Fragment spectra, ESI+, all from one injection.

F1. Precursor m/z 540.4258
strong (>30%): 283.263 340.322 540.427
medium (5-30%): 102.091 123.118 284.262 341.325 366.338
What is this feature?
Ion C31H58NO6+, likely [M+H]+ of C31H57NO6; structure open. Class: Fatty Acyls. It comes off at 467 s.
Structure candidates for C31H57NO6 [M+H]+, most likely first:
- 0.23 CCCCCCCCCCCCCCCC(=O)OCCN1C(C)(C)CC(OC(=O)CCC(=O)O)CC1(C)C (in silico)
- 0.77 something else
Annotated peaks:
- 540.427 C31H58NO6+ (precursor)
- 366.338 C23H44NO2+ (loss of C8H14O4)
- 340.322 C21H42NO2+
- 284.262 C17H34NO2+
- 283.263 C18H35O2+
- 123.118 C9H15+
- 102.091 C5H12NO+

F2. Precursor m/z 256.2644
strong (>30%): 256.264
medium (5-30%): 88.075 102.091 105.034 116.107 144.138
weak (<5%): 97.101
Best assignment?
Likely Palmitamide, CCCCCCCCCCCCCCCC(N)=O or a close isomer (C16H33NO, [M+H]+). Class: Fatty Acyls. It comes off at 467 s.
Structure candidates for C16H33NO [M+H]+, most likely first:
- 0.73 Palmitamide, CCCCCCCCCCCCCCCC(N)=O
- 0.27 something else
Annotated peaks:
- 256.264 C16H34NO+ (precursor)
- 144.138 C8H18NO+ (loss of C8H16)
- 116.107 C6H14NO+ (loss of C10H20)
- 102.091 C5H12NO+ (loss of C11H22)
- 97.101 C7H13+ (loss of C9H21NO)
- 88.075 C4H10NO+ (loss of C12H24)

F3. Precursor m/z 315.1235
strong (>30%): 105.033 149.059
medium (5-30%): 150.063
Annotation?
Likely Diethylene glycol dibenzoate, O=C(OCCOCCOC(=O)c1ccccc1)c1ccccc1 or a close isomer (C18H18O5, [M+H]+). It comes off at 490 s.
Structure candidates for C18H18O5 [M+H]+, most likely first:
- 0.42 Diethylene glycol dibenzoate, O=C(OCCOCCOC(=O)c1ccccc1)c1ccccc1
- 0.58 something else
Annotated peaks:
- 149.059 C9H9O2+ (loss of C9H10O3)
- 105.033 C7H5O+

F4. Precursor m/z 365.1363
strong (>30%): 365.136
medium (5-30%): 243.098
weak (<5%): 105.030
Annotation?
Best ion formula, uncertain: C20H22NaO5+. It comes off at 518 s.
Structure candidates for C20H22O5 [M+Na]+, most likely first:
- 0.29 Di(propylene glycol) dibenzoate, CC(COCC(C)OC(=O)c1ccccc1)OC(=O)c1ccccc1
- 0.09 2-(2-benzoyloxypropoxy)propyl benzoate, CC(COC(=O)c1ccccc1)OCC(C)OC(=O)c1ccccc1
- 0.06 3-(3-benzoyloxypropoxy)propyl benzoate, O=C(OCCCOCCCOC(=O)c1ccccc1)c1ccccc1
- 0.05 [2-(benzoyloxymethyl)-2-(hydroxymethyl)butyl] benzoate, CCC(CO)(COC(=O)c1ccccc1)COC(=O)c1ccccc1
- 0.51 something else
Annotated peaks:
- 365.136 C20H22NaO5+ (precursor)
- 243.098 C13H16NaO3+ (loss of C7H6O2)
- 105.030 C5H6NaO+

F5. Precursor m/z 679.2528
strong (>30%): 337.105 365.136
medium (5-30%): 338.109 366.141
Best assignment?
Tentative formulas, best first: C40H39O10+ (score 0.14, explains 100%). It comes off at 521 s.

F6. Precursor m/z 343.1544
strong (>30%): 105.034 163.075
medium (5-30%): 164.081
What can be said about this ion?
Tentatively Di(propylene glycol) dibenzoate, CC(COCC(C)OC(=O)c1ccccc1)OC(=O)c1ccccc1 or a related isomer (C20H22O5, [M+H]+). Class: Benzene and substituted derivatives. It comes off at 532 s.
Structure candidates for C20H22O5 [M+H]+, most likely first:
- 0.49 Di(propylene glycol) dibenzoate, CC(COCC(C)OC(=O)c1ccccc1)OC(=O)c1ccccc1
- 0.22 3-(3-benzoyloxypropoxy)propyl benzoate, O=C(OCCCOCCCOC(=O)c1ccccc1)c1ccccc1
- 0.15 2-(2-benzoyloxypropoxy)propyl benzoate, CC(COC(=O)c1ccccc1)OCC(C)OC(=O)c1ccccc1
- 0.09 3-(2-benzoyloxypropoxy)propyl benzoate, CC(COCCCOC(=O)c1ccccc1)OC(=O)c1ccccc1
- 0.05 something else
Annotated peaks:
- 163.075 C10H11O2+ (loss of C10H12O3)
- 105.034 C7H5O+

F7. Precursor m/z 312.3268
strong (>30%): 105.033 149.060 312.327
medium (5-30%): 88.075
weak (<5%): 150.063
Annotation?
The ion is C20H42NO+. This scan alone may not settle the call. It comes off at 533 s.

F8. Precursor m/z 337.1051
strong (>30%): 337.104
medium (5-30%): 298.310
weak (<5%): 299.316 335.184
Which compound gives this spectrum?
Best ion formula, uncertain: C18H18NaO5+. This scan alone may not settle the call. It comes off at 546 s.

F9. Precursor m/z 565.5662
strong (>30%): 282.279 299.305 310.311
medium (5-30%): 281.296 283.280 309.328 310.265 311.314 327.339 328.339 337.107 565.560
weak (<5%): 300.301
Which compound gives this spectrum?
Likely N-[2-(hexadecanoylamino)ethyl]octadecanamide, CCCCCCCCCCCCCCCCCC(=O)NCCNC(=O)CCCCCCCCCCCCCCC or a close isomer (C36H72N2O2, [M+H]+). Class: Fatty Acyls. It comes off at 555 s.
Structure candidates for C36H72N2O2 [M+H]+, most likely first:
- 0.73 N-[2-(hexadecanoylamino)ethyl]octadecanamide, CCCCCCCCCCCCCCCCCC(=O)NCCNC(=O)CCCCCCCCCCCCCCC
- 0.27 something else
Annotated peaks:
- 327.339 C20H43N2O+
- 310.311 C20H40NO+
- 309.328 C20H41N2+
- 299.305 C18H39N2O+
- 282.279 C18H36NO+
- 281.296 C18H37N2+

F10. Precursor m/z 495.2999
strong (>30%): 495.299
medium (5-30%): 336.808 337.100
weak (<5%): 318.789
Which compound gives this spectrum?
The ion is C29H45NaO3P+. Another ion of the same compound would help confirm this. It comes off at 559 s.

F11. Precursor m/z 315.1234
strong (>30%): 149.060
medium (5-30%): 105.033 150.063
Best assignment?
Likely Diethylene glycol dibenzoate, O=C(OCCOCCOC(=O)c1ccccc1)c1ccccc1 or a close isomer (C18H18O5, [M+H]+). It comes off at 565 s.
Structure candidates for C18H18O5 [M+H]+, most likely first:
- 0.42 Diethylene glycol dibenzoate, O=C(OCCOCCOC(=O)c1ccccc1)c1ccccc1
- 0.58 something else
Annotated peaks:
- 149.060 C9H9O2+ (loss of C9H10O3)
- 105.033 C7H5O+

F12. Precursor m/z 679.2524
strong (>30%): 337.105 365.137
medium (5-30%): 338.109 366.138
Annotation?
Tentative formulas, best first: C40H39O10+ (score 0.19, explains 100%). It comes off at 583 s.

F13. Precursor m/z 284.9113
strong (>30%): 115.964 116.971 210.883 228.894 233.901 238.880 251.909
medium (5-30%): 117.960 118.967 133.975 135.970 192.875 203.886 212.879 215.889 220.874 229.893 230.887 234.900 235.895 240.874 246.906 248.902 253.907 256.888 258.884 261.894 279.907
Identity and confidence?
Reads as inorganic or metal-containing ion. It comes off at 611 s.

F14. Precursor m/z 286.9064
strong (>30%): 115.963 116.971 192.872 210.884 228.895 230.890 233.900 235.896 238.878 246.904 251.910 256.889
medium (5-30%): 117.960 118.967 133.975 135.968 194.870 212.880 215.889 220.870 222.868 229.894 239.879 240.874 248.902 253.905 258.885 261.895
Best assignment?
Reads as inorganic or metal-containing ion. It comes off at 624 s.

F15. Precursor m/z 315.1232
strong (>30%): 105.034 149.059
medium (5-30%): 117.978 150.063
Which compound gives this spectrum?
Likely Diethylene glycol dibenzoate, O=C(OCCOCCOC(=O)c1ccccc1)c1ccccc1 or a close isomer (C18H18O5, [M+H]+). It comes off at 628 s.
Structure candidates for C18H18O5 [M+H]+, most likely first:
- 0.42 Diethylene glycol dibenzoate, O=C(OCCOCCOC(=O)c1ccccc1)c1ccccc1
- 0.58 something else
Annotated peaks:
- 149.059 C9H9O2+ (loss of C9H10O3)
- 105.034 C7H5O+

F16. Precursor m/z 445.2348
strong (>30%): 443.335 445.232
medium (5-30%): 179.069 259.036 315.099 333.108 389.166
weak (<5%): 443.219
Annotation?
Best ion formula, uncertain: C20H39NaO7P+. It comes off at 636 s.

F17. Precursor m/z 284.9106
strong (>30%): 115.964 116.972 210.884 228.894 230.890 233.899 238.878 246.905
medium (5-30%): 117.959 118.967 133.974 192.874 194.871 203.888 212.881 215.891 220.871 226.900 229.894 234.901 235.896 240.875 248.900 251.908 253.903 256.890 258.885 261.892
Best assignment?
Reads as inorganic or metal-containing ion. It comes off at 642 s.

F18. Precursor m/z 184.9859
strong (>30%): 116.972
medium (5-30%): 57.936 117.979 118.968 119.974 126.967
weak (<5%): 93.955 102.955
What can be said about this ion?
Reads as inorganic or metal-containing ion. It comes off at 655 s.

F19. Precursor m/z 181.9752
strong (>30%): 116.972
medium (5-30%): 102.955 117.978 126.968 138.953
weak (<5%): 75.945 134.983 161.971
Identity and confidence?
Reads as inorganic or metal-containing ion. It comes off at 663 s.

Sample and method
Acquired on: maXis
Method: C18 RP-UPLC maXis Impact positive mode
Run type: blank
Accession: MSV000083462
